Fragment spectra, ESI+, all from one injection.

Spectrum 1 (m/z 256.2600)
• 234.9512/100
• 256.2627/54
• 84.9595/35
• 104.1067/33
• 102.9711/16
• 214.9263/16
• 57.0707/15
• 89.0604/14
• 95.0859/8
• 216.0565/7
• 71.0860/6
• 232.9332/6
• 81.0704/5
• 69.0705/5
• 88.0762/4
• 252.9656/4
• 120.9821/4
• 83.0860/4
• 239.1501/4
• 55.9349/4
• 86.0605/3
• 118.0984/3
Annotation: Unknown. tR 0.9 min.

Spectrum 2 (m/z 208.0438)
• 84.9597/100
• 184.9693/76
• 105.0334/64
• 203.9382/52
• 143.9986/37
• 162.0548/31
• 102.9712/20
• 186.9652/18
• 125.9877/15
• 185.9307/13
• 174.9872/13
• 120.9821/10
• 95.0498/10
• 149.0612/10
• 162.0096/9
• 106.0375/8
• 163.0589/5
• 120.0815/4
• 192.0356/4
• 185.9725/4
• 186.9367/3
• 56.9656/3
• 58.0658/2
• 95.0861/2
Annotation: Likely inorganic or metal-containing ion. (p = 0.80). tR 1.4 min.

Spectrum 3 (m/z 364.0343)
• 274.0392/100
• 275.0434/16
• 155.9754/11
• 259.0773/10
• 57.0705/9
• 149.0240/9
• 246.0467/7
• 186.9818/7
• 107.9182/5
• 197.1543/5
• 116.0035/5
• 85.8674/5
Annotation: Small ions: 57.0705 C4H9+. tR 1.5 min.

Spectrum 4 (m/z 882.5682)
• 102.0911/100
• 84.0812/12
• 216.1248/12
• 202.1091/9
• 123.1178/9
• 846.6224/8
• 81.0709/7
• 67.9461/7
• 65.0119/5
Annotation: Small ions: 123.1178 C9H15+, 84.0812 C5H10N+, 81.0709 C6H9+. tR 2.2 min.

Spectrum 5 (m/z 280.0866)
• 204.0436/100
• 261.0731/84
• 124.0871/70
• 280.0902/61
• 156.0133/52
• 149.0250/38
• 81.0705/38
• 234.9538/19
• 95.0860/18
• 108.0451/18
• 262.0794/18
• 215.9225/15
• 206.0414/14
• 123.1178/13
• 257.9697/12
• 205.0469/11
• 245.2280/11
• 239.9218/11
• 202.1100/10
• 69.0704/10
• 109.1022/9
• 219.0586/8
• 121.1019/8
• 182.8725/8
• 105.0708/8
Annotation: Best ion formula, uncertain: C12H16NaO6+. The selected precursor is its M+1 isotope peak. tR 2.4 min.

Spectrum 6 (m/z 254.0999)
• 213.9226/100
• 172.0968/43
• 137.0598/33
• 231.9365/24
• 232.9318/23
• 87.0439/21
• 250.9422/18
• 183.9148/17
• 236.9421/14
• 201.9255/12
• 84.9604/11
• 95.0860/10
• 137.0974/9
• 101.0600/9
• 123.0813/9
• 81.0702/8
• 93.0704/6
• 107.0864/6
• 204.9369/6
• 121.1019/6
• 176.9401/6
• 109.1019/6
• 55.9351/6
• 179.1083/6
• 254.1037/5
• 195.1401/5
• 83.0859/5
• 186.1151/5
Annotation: Best ion formula, uncertain: C10H17NNaO5+. Much of the strong signal is not assigned to this ion. tR 2.9 min.

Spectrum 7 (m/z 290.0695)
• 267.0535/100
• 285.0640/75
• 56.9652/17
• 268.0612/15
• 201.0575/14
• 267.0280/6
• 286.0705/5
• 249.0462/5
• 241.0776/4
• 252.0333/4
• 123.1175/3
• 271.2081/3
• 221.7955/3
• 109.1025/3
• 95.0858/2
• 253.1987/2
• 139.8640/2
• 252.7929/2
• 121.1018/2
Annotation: Probably not a sample metabolite as such: calcium adduct ion, CaC13H16NO4+. (p = 0.63). tR 3.2 min.

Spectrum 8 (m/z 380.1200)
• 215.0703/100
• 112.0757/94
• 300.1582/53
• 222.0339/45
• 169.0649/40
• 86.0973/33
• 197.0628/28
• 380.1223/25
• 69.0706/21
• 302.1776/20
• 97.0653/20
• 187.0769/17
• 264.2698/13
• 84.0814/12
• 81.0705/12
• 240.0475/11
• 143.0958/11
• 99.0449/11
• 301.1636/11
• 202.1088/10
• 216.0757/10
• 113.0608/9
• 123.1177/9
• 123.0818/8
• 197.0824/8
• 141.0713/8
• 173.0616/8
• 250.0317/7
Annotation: Small ions: 123.1177 C9H15+, 113.0608 C6H9O2+, 99.0449 C5H7O2+, 97.0653 C6H9O+, 86.0973 C5H12N+, 84.0814 C5H10N+, 81.0705 C6H9+, 69.0706 C5H9+. tR 3.7 min.

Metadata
Sample origin: Homo sapiens
Mass spectrometer: Q Exactive
Preparation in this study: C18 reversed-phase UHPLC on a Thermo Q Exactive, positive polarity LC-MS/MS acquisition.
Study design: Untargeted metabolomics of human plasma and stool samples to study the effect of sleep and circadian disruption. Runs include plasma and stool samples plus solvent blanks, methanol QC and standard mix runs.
Method: C18 RP-UHPLC, positive mode, Q Exactive
Material: blood plasma
Data set: ONR HumanStudy
MassIVE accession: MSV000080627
